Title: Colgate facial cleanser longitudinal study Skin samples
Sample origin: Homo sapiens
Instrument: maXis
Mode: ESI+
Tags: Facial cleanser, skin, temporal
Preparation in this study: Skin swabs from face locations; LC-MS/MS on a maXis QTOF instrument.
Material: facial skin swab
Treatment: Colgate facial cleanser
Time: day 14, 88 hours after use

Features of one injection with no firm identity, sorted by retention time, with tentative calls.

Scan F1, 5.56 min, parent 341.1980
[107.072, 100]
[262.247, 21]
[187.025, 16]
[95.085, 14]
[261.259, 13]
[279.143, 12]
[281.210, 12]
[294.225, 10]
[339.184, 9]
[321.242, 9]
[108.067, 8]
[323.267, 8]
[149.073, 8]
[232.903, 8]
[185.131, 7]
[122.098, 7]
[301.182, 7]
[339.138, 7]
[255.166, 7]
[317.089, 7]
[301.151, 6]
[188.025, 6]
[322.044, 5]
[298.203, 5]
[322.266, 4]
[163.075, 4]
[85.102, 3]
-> Composition C15H33O6S+; not identified further. This scan alone may not settle the call.

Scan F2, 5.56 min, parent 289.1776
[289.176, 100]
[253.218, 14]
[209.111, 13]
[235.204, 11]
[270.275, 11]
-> Composition C16H26NaO3+; not identified further. This ion alone may not settle the call.

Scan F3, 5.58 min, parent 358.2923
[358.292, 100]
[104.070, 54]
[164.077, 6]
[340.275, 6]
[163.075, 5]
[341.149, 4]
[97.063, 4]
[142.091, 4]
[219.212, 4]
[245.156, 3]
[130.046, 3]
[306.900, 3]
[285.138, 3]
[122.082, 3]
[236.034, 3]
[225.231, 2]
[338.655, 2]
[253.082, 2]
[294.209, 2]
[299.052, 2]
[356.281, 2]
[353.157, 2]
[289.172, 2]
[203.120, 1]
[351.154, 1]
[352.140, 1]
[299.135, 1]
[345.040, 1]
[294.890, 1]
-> Ion formula probably C20H40NO4+.
Peak assignments: 358.292 C20H40NO4+ precursor; 163.075 C10H11O2+; 122.082 C4H12NO3+; 104.070 C4H10NO2+

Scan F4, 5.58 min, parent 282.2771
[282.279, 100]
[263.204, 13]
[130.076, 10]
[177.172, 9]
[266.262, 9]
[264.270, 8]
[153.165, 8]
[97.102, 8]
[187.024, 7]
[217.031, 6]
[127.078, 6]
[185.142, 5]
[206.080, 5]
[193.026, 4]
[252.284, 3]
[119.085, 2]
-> Ion formula probably C18H36NO+. This scan alone may not settle the call.

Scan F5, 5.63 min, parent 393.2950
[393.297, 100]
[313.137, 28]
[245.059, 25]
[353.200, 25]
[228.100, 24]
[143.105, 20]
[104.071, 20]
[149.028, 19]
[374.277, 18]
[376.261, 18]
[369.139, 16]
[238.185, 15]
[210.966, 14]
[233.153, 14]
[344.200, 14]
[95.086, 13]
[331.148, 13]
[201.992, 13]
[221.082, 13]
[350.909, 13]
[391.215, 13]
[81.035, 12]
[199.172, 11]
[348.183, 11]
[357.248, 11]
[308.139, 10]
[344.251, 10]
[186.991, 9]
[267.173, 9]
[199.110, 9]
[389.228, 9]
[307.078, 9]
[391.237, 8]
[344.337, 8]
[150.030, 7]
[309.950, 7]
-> Small ions: 104.071 C4H10NO2+, 95.086 C7H11+, 81.035 C5H5O+.

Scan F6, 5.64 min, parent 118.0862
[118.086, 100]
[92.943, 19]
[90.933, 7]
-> Ion formula probably C5H12NO2+. This scan alone may not settle the call.

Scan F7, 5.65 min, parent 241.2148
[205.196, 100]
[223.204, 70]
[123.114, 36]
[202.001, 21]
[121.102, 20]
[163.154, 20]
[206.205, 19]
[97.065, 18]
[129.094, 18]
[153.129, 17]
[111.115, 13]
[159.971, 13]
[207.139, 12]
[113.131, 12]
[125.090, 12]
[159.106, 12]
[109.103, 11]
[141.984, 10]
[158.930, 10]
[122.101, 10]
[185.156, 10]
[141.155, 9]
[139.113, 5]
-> Likely formula C15H28O2 ([M+H]+, ion C15H29O2+).

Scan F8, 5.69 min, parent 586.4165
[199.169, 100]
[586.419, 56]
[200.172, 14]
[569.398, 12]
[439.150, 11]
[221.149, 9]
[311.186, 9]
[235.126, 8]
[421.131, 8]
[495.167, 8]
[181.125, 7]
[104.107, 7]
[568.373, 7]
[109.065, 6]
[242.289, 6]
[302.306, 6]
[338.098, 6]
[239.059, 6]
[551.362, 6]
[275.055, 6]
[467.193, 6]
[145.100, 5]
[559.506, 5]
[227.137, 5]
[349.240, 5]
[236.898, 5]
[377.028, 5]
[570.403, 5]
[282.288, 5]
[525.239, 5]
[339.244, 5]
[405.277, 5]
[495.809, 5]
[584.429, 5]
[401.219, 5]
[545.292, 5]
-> Tentatively CCCCCCCCCC(=O)OCCOCCOCCOCCOCCOCCOCCOCCOCCO (C28H56O11, [M+NH4]+). Class: Fatty Acyls. This scan alone may not settle the call.
Peak assignments: 586.419 C28H60NO11+ precursor; 311.186 C17H27O5+; 302.306 C18H40NO2+; 199.169 C12H23O2+; 145.100 C11H13+; 109.065 C7H9O+
Ranked candidates for C28H56O11 [M+NH4]+: CCCCCCCCCC(=O)OCCOCCOCCOCCOCCOCCOCCOCCOCCO, p=0.66; something else, p=0.34

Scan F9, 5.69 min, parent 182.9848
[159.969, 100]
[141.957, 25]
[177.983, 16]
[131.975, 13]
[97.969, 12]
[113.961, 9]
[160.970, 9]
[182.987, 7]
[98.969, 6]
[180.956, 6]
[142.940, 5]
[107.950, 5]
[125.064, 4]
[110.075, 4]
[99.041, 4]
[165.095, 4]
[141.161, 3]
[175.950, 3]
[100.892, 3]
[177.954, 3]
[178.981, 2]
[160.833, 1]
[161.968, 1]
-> Reads as inorganic or metal-containing ion.

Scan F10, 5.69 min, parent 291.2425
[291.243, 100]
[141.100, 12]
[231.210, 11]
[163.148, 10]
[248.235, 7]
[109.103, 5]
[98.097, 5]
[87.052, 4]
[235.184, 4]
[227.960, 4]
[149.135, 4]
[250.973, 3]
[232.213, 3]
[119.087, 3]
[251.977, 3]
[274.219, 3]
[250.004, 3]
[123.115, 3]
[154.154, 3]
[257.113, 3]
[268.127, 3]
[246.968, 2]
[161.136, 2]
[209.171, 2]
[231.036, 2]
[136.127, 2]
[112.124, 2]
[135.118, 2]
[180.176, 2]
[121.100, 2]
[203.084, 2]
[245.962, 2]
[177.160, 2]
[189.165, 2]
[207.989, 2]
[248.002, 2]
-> Composition C18H31N2O+; not identified further. This scan alone may not settle the call.

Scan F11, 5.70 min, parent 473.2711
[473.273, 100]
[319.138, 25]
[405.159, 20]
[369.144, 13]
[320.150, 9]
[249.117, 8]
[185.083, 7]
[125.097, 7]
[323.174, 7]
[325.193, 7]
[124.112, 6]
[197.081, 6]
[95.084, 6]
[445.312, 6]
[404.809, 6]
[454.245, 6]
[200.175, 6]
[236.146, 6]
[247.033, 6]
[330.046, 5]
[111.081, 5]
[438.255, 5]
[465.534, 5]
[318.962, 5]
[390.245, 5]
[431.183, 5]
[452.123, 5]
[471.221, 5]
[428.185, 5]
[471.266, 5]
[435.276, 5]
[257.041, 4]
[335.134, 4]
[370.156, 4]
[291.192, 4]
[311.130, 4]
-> Small ions: 125.097 C8H13O+, 124.112 C8H14N+.

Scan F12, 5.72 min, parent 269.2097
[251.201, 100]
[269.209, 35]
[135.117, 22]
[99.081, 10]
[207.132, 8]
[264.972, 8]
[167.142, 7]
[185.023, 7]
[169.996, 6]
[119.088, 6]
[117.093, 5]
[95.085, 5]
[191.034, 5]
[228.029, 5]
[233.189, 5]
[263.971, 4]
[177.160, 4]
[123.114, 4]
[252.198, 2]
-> Ion formula probably C16H29O3+.
Peak assignments: 269.209 C16H29O3+ precursor; 251.201 C16H27O2+ loss of H2O; 233.189 C16H25O+ loss of 2 H2O; 167.142 C11H19O+; 135.117 C10H15+; 99.081 C6H11O+; 95.085 C7H11+
Ranked candidates for C16H28O3 [M+H]+: 7,18-dioxabicyclo[15.1.0]octadecan-8-one, O=C1CCCCCCCCC2OC2CCCCCO1, p=0.14; CC(CO)C1CCC(C)C2CCC3(C)CCC12OO3, p=0.04; 3-hexyl-6-pentyloxane-2,4-dione, CCCCCCC1C(=O)CC(CCCCC)OC1=O, p=0.04; something else, p=0.78

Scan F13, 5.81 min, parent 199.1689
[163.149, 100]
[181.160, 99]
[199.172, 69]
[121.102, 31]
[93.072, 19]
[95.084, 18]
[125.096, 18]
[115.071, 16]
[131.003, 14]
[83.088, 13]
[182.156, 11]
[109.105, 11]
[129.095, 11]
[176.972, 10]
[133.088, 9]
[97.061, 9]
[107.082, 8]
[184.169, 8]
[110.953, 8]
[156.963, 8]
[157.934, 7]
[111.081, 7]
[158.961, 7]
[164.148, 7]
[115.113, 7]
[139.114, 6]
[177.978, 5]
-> Losses from the precursor: H2O to 181.160, 2 H2O to 163.149. Candidate ion formulas, none certain: C12H23O2+ (41% of fragment height). The first would be C12H22O2 as [M+H]+. Assuming C12H23O2+: fragment formulas: 181.160 C12H21O+, 163.149 C12H19+, 125.096 C8H13O+, 121.102 C9H13+, 111.081 C7H11O+, 95.084 C7H11+.

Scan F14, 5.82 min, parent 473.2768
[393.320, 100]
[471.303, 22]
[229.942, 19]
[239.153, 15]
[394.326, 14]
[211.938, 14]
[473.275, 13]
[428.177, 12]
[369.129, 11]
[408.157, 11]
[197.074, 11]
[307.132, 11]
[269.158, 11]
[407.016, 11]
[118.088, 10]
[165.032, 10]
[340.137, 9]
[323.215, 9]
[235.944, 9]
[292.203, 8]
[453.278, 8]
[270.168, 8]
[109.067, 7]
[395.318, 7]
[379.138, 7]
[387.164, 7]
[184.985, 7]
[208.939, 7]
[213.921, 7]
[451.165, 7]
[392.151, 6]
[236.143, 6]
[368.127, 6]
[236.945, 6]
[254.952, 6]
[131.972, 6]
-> Ion formula probably C21H45O9S+. This scan alone may not settle the call. Some main peaks are unassigned, so the spectrum may be mixed.

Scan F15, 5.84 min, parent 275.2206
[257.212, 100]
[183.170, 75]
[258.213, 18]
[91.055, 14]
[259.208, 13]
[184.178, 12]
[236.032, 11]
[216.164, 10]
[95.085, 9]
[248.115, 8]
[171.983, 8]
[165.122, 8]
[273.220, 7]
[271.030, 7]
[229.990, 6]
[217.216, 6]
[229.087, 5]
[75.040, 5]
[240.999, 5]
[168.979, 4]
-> Composition C15H31O4+; not identified further. This scan alone may not settle the call. Some main peaks are unassigned, so the spectrum may be mixed.

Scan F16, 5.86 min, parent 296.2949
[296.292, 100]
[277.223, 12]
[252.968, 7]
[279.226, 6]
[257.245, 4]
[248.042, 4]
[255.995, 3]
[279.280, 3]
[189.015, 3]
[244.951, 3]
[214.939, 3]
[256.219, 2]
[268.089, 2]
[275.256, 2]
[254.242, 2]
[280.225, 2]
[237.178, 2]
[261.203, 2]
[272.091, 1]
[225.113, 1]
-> Ion formula probably C19H38NO+. This scan alone may not settle the call.
